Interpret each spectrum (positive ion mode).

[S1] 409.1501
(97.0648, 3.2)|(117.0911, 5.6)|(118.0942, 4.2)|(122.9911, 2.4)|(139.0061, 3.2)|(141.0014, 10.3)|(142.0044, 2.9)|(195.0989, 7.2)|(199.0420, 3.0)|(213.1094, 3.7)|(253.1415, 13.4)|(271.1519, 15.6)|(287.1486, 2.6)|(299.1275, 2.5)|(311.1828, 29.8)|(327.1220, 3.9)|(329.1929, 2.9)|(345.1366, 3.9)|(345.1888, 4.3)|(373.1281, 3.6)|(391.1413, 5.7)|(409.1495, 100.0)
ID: Ion formula C20H25O9+; adduct and structure open. A better scan would help confirm this. Retention time: 3.8 min.

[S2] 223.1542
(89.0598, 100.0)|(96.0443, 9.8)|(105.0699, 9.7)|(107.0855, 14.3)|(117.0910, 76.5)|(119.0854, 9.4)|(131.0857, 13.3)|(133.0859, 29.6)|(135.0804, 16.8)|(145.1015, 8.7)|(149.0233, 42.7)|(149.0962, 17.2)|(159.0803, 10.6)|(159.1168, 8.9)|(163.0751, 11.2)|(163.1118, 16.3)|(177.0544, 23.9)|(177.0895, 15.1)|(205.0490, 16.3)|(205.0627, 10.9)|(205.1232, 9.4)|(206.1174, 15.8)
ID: Small ions: 133.0859 C6H13O3+, 117.0910 C6H13O2+, 96.0443 C5H6NO+, 89.0598 C4H9O2+. No confident formula. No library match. Retention time: 3.6 min.

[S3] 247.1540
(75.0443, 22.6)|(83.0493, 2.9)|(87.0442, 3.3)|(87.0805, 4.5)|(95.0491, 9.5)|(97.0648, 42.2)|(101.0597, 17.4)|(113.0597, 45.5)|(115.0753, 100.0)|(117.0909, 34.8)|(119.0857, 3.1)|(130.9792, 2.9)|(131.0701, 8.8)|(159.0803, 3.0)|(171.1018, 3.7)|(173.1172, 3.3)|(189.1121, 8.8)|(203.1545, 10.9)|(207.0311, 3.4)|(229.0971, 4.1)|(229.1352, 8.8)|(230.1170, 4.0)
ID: Tentative formulas, best first: C12H23O5+ (score 0.74, explains 83%). If right, neutral C12H22O5, [M+H]+. Under C12H23O5+: fragment formulas: 189.1121 C9H17O4+, 131.0701 C6H11O3+, 117.0909 C6H13O2+, 115.0753 C6H11O2+, 113.0597 C6H9O2+, 101.0597 C5H9O2+, 97.0648 C6H9O+, 95.0491 C6H7O+, 87.0805 C5H11O+, 75.0443 C3H7O2+. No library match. Retention time: 3.5 min.

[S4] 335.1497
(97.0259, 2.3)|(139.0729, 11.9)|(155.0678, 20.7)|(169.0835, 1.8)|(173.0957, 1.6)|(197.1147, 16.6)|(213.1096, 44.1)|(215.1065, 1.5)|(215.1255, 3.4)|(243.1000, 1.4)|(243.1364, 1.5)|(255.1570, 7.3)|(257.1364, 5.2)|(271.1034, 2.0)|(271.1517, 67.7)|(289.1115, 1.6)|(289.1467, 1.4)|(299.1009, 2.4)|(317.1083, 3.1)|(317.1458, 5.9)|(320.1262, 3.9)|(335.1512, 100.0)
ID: Tentative composition C13H28NaO6S+. Retention time: 3.7 min.
Assigned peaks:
335.1512 precursor
271.1517 C12H24NaO5+ (CH4OS lost)
257.1364 C11H22NaO5+ (C2H6OS lost)
255.1570 C12H24NaO4+ (CH4O2S lost)
215.1255 C9H20NaO4+ (C4H8O2S lost)
213.1096 C9H18NaO4+ (C4H10O2S lost)
197.1147 C9H18NaO3+ (C4H10O3S lost)
155.0678 C6H12NaO3+ (C7H16O3S lost)
139.0729 C6H12NaO2+ (C7H16O4S lost)

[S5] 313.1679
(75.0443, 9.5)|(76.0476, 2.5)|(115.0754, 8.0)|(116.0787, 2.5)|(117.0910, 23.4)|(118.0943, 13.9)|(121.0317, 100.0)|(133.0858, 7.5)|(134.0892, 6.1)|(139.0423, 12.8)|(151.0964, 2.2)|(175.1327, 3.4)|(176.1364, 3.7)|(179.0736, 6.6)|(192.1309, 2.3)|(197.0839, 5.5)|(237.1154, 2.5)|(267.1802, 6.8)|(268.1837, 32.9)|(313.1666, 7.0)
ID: Small ions: 133.0858 C6H13O3+, 117.0910 C6H13O2+, 115.0754 C6H11O2+, 75.0443 C3H7O2+. No confident formula. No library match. Retention time: 3.7 min.

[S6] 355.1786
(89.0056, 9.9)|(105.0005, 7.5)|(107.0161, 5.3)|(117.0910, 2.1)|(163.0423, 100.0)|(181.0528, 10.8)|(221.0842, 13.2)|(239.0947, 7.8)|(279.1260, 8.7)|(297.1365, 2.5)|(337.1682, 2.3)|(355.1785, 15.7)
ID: Tentative formulas, best first: C17H28N2O4P+ (score 0.54, explains 78%); C15H31O7S+ (score 0.45, explains 100%). If right, neutral C17H27N2O4P, [M+H]+. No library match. Retention time: 3.8 min.

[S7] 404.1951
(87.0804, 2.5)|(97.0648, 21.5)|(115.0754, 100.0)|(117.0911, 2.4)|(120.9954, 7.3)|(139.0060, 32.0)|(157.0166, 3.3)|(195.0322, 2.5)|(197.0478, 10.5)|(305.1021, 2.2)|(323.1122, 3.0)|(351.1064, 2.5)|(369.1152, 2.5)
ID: Small ions: 115.0754 C6H11O2+, 97.0648 C6H9O+. Tentative formulas, best first: C15H34NO9S+ (score 0.14, explains 76%). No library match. Retention time: 3.8 min.

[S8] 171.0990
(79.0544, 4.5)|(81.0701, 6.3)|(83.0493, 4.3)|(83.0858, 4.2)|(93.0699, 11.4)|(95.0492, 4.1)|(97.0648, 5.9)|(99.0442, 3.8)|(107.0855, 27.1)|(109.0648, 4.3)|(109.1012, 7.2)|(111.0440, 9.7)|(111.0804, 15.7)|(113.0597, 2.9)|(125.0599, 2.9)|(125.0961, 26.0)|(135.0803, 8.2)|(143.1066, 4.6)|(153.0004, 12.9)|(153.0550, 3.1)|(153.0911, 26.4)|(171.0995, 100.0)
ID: Tentative composition C7H16NaO3+. Another ion of the same compound would help confirm this. Retention time: 3.6 min.

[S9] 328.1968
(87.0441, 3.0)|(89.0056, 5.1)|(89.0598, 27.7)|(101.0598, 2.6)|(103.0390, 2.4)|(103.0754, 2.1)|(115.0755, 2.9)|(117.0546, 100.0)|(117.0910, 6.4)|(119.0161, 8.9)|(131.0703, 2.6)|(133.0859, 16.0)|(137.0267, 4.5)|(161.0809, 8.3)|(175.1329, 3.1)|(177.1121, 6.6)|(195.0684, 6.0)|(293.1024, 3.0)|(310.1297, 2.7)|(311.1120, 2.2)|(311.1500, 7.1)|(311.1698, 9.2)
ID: Tentatively COC(=O)COCCOCCOCCOCCOCCO or a related isomer (C13H26O8, [M+NH4]+). Retention time: 3.8 min.
Chance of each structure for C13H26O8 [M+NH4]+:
COC(=O)COCCOCCOCCOCCOCCO 24%
none of these 76%
Assigned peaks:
311.1698 C13H27O8+ (NH3 lost)
177.1121 C8H17O4+ (C5H13NO4 lost)
161.0809 C7H13O4+ (C6H17NO4 lost)
133.0859 C6H13O3+ (C7H17NO5 lost)
117.0910 C6H13O2+
117.0546 C5H9O3+
89.0598 C4H9O2+

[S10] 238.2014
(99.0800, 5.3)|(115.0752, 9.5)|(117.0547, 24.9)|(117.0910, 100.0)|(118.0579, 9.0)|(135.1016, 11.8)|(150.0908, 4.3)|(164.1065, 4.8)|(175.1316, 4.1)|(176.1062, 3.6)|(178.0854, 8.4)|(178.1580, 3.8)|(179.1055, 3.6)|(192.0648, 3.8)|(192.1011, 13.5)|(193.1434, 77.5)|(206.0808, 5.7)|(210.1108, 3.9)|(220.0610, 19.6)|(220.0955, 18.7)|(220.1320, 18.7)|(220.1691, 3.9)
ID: Tentative composition C11H28NO4+. Retention time: 3.6 min.
Assigned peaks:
193.1434 C9H21O4+ (C2H7N lost)
135.1016 C6H15O3+ (C5H13NO lost)
117.0910 C6H13O2+ (C5H15NO2 lost)
117.0547 C5H9O3+ (C6H19NO lost)
115.0752 C6H11O2+ (C5H17NO2 lost)
99.0800 C6H11O+ (C5H17NO3 lost)

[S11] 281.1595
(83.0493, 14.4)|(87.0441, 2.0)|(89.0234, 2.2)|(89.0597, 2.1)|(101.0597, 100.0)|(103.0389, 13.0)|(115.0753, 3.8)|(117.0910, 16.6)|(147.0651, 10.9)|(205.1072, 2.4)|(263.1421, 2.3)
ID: Likely formula C12H24O7 ([M+H]+, ion C12H25O7+). Retention time: 3.8 min.
Assigned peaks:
147.0651 C6H11O4+ (C6H14O3 lost)
117.0910 C6H13O2+ (C6H12O5 lost)
103.0389 C4H7O3+ (C8H18O4 lost)
101.0597 C5H9O2+ (C7H16O5 lost)
83.0493 C5H7O+ (C7H18O6 lost)

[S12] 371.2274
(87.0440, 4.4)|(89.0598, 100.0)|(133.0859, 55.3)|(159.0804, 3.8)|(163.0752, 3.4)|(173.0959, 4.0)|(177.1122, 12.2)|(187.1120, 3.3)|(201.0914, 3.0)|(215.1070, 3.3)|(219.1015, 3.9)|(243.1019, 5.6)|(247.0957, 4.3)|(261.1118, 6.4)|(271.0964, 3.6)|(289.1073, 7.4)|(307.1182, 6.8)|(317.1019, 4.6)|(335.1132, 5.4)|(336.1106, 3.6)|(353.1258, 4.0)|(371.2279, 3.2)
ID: Tentatively Octaethylene glycol, OCCOCCOCCOCCOCCOCCOCCOCCO (C16H34O9, [M+H]+). Retention time: 3.6 min.
Chance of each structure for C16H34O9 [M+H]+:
Octaethylene glycol, OCCOCCOCCOCCOCCOCCOCCOCCO 63%
none of these 37%
Assigned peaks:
371.2279 precursor
177.1122 C8H17O4+ (C8H18O5 lost)
173.0959 C12H13O+ (C4H22O8 lost)
133.0859 C6H13O3+
89.0598 C4H9O2+
87.0440 C4H7O2+

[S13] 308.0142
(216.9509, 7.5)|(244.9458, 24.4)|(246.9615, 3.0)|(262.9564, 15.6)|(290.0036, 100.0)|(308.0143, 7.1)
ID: Precursor loses H2O to 290.0036, C2H7N to 262.9564. Tentative formulas, best first: C7H12NNaO9P+ (score 0.64, explains 100%); C14H11ClNO3S+ (score 0.17, explains 100%); C8H12ClNNaO8+ (score 0.11, explains 100%). If right, neutral C7H12NO9P, [M+Na]+. Under C7H12NNaO9P+: assigned ions: 290.0036 C7H10NNaO8P+, 262.9564 C5H5NaO9P+, 216.9509 C4H3NaO7P+. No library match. Retention time: 3.7 min.

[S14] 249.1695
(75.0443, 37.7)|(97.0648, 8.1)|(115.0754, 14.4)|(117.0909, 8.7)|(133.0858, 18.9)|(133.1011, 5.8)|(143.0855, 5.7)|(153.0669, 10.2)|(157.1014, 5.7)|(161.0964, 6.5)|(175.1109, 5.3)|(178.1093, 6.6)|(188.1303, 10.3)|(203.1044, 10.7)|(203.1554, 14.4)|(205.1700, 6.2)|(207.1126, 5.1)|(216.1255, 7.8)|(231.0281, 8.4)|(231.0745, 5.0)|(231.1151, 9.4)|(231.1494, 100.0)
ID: Small ions: 133.0858 C6H13O3+, 117.0909 C6H13O2+, 115.0754 C6H11O2+, 75.0443 C3H7O2+. No confident formula. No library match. Retention time: 3.7 min.

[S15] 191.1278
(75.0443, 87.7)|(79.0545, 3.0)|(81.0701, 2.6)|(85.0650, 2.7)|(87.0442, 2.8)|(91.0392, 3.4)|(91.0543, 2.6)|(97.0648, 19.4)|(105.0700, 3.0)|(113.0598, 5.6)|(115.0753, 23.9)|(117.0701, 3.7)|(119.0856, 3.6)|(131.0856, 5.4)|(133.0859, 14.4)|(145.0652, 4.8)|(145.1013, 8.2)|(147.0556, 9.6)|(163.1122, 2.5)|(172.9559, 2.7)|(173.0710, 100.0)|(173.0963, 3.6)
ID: Tentative composition C9H19O4+. Retention time: 3.7 min.
Assigned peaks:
133.0859 C6H13O3+ (C3H6O lost)
115.0753 C6H11O2+ (C3H8O2 lost)
113.0598 C6H9O2+ (C3H10O2 lost)
97.0648 C6H9O+ (C3H10O3 lost)
75.0443 C3H7O2+ (C6H12O2 lost)

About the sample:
Source given for the study: environmental samples
MS platform: Q Exactive
Preparation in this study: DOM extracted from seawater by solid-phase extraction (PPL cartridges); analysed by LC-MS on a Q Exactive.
Sample: method: Q Exactive LC-MS; material: coral reef seawater dissolved organic matter; setting: coral reef; extract: solid-phase extraction (PPL)
Data set: DOM - Curacao Coral Reef
